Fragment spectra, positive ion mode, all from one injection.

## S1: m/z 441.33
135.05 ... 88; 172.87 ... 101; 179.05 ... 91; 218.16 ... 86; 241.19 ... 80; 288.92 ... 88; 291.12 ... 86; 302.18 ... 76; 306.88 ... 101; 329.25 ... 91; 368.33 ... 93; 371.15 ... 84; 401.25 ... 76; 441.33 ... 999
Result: Ion formula probably C27H46NaO3+. Another ion of the same compound would help confirm this. Eluted at 596 s.

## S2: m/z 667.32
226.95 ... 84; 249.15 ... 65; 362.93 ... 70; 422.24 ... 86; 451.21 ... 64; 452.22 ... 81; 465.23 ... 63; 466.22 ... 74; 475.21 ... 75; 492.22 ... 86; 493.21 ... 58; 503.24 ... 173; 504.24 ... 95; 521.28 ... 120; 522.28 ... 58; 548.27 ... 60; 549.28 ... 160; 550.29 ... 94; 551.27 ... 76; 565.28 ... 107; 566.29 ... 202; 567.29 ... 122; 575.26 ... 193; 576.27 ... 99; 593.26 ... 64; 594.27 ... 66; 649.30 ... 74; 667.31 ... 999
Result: Ion C38H43N4O7+, likely [M+H]+ of C38H42N4O7; structure open. This scan alone may not settle the call. Eluted at 597 s.
Structure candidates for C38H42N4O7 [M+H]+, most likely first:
  C=Cc1c(C)c2cc3nc(c4c5nc(cc6[nH]c(cc1[nH]2)c(C)c6CC)C(C)=C5C(=O)OC4(O)C(=O)OCC)C(CCC(=O)OCC)C3C 0.36
  COC(=O)CCC1=C(C)C2=NC1=CC1=NC(=Cc3[nH]c(c(=C(C)O)c3C)=CC3=NC(=C2)C(CCC(=O)OC)=C3C)C(C)=C1CCC(=O)OC 0.05
  CCOC(=O)CC(O)=c1c(C)c2[nH]c1=CC1=NC(=CC3=NC(=CC4=NC(=C2)C(C)=C4CCC(=O)OC)C(CCC(=O)OC)=C3C)C(C)=C1C 0.03
  none of these 0.56

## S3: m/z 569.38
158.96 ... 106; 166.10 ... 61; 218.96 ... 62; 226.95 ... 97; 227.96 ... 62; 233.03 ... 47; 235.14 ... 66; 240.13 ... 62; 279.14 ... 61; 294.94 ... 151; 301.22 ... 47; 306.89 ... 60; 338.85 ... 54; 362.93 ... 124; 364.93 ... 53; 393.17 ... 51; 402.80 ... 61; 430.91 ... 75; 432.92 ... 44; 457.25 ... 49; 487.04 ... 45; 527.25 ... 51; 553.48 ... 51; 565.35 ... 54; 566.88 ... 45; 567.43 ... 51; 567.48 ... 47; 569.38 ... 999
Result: Ion formula probably C33H54NaO6+. Another ion of the same compound would help confirm this. Eluted at 614 s.

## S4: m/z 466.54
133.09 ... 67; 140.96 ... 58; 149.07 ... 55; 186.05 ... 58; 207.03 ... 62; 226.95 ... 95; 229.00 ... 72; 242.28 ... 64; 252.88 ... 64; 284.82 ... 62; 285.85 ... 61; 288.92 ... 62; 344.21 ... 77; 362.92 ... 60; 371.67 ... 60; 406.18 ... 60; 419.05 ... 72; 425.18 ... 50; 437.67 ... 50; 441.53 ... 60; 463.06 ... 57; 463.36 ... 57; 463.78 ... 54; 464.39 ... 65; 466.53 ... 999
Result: Ion formula probably C32H68N+. This scan alone may not settle the call. Eluted at 623 s.

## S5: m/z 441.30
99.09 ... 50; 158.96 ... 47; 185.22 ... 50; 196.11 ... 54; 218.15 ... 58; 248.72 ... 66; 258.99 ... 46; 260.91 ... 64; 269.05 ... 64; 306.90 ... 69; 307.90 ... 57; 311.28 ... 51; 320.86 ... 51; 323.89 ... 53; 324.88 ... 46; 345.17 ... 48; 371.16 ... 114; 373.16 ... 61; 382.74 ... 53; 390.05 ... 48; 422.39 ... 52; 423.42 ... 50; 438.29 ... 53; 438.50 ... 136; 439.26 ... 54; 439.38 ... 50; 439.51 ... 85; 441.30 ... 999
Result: Ion formula probably C26H42NaO4+. This scan alone may not settle the call. Eluted at 640 s.

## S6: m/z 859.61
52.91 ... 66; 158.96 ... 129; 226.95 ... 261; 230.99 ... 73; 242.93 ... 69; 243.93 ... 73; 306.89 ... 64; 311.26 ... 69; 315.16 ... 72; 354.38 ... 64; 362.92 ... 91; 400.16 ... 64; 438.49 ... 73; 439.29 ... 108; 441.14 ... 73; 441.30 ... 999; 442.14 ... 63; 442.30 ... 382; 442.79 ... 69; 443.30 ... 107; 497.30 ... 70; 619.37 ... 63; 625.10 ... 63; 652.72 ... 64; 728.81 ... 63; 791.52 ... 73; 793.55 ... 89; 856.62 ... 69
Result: Ion formula C52H84NaO8+; adduct and structure open. This scan alone may not settle the call. Eluted at 643 s.

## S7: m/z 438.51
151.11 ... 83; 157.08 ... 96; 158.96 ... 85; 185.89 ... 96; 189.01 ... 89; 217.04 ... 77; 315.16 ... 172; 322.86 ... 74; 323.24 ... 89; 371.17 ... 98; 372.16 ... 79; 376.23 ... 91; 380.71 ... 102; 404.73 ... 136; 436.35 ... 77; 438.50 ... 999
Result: Ion formula probably C30H64N+. This scan alone may not settle the call. Eluted at 645 s.

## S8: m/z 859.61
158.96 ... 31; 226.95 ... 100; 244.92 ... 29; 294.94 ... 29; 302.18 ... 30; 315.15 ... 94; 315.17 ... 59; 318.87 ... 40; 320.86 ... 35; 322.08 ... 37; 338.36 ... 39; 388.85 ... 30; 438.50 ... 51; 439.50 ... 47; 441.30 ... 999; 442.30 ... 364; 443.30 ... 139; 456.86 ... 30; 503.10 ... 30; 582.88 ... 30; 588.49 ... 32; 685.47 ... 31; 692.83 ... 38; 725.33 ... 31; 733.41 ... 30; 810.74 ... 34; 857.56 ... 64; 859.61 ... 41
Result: Ion formula C52H84NaO8+; adduct and structure open. This scan alone may not settle the call. Eluted at 648 s.

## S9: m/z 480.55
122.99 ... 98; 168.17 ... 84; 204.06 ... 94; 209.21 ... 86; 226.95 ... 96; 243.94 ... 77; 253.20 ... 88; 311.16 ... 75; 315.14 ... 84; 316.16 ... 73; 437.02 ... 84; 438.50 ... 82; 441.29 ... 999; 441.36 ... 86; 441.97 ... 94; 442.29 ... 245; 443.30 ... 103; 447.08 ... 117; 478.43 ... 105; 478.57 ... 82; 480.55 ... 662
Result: Ion formula probably C33H70N+. This scan alone may not settle the call. Eluted at 661 s.

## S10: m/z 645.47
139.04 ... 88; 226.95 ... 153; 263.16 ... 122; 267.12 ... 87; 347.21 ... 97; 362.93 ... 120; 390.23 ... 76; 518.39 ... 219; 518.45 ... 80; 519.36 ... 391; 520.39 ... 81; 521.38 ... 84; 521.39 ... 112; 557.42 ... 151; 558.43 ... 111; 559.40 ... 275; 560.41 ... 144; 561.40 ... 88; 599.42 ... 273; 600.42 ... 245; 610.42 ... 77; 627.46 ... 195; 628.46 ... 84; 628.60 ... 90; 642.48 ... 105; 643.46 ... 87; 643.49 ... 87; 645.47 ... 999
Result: Ion formula probably C37H66NaO7+. This spectrum alone may not be enough to confirm it. Eluted at 681 s.

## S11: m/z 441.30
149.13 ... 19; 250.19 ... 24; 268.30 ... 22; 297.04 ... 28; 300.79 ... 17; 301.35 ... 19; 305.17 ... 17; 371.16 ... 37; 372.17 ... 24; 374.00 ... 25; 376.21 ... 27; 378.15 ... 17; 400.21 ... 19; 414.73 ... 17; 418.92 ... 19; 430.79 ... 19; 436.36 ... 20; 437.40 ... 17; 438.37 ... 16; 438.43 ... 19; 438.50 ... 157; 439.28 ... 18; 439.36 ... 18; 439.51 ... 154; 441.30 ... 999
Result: Ion formula probably C26H42NaO4+. This scan alone may not settle the call. Eluted at 683 s.

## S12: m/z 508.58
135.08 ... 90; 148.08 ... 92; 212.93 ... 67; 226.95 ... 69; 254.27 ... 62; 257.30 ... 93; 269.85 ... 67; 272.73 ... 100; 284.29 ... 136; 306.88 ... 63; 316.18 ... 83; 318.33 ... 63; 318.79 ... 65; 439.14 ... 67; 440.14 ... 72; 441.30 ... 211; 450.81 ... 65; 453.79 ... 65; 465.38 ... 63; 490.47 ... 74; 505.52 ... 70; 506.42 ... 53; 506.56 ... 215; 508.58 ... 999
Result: Ion formula probably C35H74N+. This scan alone may not settle the call. Eluted at 693 s.

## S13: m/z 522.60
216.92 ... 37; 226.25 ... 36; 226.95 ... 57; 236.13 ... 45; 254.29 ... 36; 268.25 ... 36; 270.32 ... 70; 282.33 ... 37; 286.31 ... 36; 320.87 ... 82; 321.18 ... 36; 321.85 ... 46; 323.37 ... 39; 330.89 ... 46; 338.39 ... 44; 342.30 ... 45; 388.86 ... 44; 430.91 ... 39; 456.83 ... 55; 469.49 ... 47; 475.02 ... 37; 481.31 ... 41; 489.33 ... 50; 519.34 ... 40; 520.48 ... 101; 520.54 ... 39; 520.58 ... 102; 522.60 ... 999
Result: Ion formula probably C36H76N+. This scan alone may not settle the call. Eluted at 695 s.

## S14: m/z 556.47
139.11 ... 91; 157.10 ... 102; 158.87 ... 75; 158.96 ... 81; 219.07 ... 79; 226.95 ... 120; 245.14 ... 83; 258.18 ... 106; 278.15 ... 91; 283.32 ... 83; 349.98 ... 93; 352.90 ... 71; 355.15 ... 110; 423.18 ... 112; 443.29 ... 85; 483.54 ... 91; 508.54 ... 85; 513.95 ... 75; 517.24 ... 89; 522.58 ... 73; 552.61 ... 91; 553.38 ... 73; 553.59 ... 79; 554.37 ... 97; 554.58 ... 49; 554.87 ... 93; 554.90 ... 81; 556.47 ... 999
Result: Ion formula probably C34H63NNaO3+. Another ion of the same compound would help confirm this. Eluted at 726 s.

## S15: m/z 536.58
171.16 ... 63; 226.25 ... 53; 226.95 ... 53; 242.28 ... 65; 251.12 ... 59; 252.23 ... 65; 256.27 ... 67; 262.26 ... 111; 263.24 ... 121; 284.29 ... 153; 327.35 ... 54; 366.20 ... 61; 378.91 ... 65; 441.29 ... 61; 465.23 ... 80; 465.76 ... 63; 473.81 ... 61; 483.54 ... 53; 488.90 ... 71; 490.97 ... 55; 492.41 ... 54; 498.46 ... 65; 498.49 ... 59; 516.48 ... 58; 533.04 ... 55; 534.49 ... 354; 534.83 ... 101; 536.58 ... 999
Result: Ion formula probably C36H74NO+. This scan alone may not settle the call. Eluted at 726 s.

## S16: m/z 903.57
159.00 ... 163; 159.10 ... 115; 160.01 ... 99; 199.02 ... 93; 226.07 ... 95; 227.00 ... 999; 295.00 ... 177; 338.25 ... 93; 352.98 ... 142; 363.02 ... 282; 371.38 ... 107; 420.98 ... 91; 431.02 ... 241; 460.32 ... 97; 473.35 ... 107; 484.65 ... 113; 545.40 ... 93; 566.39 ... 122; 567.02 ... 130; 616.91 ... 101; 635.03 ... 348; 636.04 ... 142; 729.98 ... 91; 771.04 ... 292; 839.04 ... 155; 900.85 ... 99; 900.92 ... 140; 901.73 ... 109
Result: Ion C55H75N4O7+, likely [M+H]+ of C55H74N4O7; structure open. This scan alone may not settle the call. Eluted at 738 s.

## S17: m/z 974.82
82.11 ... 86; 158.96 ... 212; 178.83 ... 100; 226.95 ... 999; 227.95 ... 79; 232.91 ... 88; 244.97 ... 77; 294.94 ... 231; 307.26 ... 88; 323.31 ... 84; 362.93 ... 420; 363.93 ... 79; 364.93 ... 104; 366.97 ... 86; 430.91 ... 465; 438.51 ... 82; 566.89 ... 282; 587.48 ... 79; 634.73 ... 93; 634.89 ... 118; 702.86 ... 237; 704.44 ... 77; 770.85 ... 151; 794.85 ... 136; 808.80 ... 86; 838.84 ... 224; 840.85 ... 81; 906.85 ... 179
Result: Ion formula probably C63H108NO6+. Eluted at 751 s.

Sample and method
Source: Cyanobacteria
Instrument: maXis
Preparation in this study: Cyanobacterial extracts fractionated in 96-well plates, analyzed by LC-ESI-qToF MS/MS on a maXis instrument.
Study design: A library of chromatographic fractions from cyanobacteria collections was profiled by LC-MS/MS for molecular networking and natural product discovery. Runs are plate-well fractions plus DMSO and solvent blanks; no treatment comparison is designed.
Method: LC-ESI-qToF MS/MS, maXis
Data set: Cyanobacteria
